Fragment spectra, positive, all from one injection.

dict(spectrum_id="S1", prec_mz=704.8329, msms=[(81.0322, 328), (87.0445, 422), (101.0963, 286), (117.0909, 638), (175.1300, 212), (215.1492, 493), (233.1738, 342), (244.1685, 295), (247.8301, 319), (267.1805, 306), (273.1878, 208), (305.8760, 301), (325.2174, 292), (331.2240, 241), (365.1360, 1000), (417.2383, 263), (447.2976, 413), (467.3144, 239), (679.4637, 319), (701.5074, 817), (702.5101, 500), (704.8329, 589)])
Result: By mass alone: 101.0963 C6H13O+, 87.0445 C4H7O2+. RT 631 s.

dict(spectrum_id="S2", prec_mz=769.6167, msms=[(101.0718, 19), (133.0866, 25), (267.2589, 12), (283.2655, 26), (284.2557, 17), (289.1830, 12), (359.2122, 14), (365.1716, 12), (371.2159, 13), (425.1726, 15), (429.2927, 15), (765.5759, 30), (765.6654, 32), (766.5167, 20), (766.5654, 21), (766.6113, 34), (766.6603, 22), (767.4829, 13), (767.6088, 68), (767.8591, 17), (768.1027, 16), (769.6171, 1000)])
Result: By mass alone: 133.0866 C6H13O3+, 101.0718 C4H9N2O+. Often a marker: 133.0866 (polyethylene glycol unit); isomers are possible. RT 632 s.

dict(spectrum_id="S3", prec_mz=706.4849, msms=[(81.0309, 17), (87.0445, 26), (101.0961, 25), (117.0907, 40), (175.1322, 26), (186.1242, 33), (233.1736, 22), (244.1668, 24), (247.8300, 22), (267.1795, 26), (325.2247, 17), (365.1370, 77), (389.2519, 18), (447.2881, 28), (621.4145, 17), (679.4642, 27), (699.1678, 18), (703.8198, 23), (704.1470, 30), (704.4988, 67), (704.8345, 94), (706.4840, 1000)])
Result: By mass alone: 101.0961 C6H13O+, 87.0445 C4H7O2+. RT 633 s.

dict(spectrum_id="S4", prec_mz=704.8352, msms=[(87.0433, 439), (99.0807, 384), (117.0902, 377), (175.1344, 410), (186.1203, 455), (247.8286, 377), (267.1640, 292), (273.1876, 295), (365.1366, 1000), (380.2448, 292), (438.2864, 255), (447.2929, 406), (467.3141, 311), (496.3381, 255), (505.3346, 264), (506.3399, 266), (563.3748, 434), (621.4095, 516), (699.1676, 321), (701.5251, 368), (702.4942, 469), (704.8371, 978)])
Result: By mass alone: 99.0807 C6H11O+. RT 633 s.

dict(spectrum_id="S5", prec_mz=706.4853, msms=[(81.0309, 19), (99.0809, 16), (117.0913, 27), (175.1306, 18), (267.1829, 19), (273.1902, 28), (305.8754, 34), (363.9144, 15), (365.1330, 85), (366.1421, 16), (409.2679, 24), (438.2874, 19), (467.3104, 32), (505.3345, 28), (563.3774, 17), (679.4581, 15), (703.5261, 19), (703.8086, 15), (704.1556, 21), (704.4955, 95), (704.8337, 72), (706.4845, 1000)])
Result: By mass alone: 117.0913 C6H13O2+, 99.0809 C6H11O+. RT 634 s.

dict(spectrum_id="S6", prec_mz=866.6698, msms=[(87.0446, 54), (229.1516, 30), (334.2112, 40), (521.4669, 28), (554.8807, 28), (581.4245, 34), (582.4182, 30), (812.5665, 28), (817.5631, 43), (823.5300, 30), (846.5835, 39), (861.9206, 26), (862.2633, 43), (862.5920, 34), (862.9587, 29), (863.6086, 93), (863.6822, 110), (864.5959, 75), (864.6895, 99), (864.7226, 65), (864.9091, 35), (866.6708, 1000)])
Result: Tentative composition C48H93NNaO10+. This ion alone may not settle the call. RT 636 s.

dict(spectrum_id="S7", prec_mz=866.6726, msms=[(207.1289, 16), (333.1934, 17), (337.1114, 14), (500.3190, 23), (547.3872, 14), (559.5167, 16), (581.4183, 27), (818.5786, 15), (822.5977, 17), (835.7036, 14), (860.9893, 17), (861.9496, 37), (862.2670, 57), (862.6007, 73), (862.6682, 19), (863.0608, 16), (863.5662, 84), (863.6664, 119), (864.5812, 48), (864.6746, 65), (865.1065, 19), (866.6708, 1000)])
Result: Tentative composition C48H93NNaO10+. This ion alone may not settle the call. RT 637 s.

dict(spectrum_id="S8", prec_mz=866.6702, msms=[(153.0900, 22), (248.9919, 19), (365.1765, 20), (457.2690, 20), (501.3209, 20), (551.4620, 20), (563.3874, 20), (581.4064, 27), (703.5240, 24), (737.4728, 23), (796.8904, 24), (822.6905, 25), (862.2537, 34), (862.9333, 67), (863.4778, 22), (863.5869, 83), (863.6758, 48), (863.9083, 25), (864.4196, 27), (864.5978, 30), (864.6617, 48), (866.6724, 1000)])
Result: Tentative composition C48H93NNaO10+. This ion alone may not settle the call. RT 638 s.

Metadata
Source: Homo sapiens
Instrument: maXis
Preparation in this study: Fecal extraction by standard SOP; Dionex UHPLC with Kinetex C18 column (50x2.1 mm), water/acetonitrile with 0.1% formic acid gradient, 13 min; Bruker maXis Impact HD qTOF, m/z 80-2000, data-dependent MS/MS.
Run details: material: feces
Project: Danone fermentation study
Tags: fecal, fermentation, fermented foods
